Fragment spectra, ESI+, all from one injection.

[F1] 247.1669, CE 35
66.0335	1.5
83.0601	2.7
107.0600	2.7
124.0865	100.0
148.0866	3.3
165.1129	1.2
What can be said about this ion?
Ion formula probably C12H19N6+. Confidence 0.74. Elutes at 693 s.
Annotated peaks: m/z 124.0865 C6H10N3+ (C6H9N3 lost)

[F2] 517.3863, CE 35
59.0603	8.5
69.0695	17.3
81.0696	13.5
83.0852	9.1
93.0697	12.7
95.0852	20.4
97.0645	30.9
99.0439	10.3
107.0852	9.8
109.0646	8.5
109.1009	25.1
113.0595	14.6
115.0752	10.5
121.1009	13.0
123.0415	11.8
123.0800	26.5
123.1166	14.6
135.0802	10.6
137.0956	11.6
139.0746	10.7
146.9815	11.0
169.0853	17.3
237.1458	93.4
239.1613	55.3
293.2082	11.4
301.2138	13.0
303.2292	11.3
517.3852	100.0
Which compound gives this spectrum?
Fragments with one fitting formula: 169.0853 C9H13O3+, 137.0956 C9H13O+, 135.0802 C9H11O+, 123.1166 C9H15+, 123.0800 C8H11O+, 121.1009 C9H13+, 115.0752 C6H11O2+, 113.0595 C6H9O2+, 109.1009 C8H13+, 109.0646 C7H9O+, 107.0852 C8H11+, 99.0439 C5H7O2+, 97.0645 C6H9O+, 95.0852 C7H11+, 93.0697 C7H9+, 83.0852 C6H11+, 81.0696 C6H9+, 69.0695 C5H9+, 59.0603 C2H7N2+. Ranked ion formulas (unconfirmed): C30H54NaO5+, score 0.43. Elutes at 693 s.

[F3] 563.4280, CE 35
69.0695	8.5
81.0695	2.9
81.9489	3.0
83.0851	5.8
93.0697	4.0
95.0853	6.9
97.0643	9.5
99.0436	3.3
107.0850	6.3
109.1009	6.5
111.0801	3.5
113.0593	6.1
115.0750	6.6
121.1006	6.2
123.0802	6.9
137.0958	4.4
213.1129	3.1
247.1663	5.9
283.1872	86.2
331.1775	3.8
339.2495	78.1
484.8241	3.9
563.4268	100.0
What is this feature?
Ion formula probably C32H60NaO6+. Confidence 0.62. Elutes at 693 s.
Annotated peaks: m/z 69.0695 C5H9+ | m/z 83.0851 C6H11+ | m/z 93.0697 C7H9+ | m/z 95.0853 C7H11+ | m/z 97.0643 C6H9O+ | m/z 107.0850 C8H11+ | m/z 109.1009 C8H13+ | m/z 111.0801 C7H11O+ | m/z 113.0593 C6H9O2+ | m/z 115.0750 C6H11O2+ | m/z 121.1006 C9H13+ | m/z 123.0802 C8H11O+ | m/z 137.0958 C9H13O+ | m/z 247.1663 C14H24NaO2+ | m/z 283.1872 C14H28NaO4+ | m/z 339.2495 C18H36NaO4+ | m/z 563.4268 C32H60NaO6+ (precursor)

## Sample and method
Sample origin: Homo sapiens
Acquired on: Thermo Orbitrap Fusion Lumos Tribrid
Sample: material: bone marrow serum; treatment: CD19 CAR T cell therapy; time: day 28 after CAR T infusion; method: reversed-phase positive; clinical group: leukemia, long-term responder to CD19 CAR T therapy; sample source: Bone marrow serum
Dataset: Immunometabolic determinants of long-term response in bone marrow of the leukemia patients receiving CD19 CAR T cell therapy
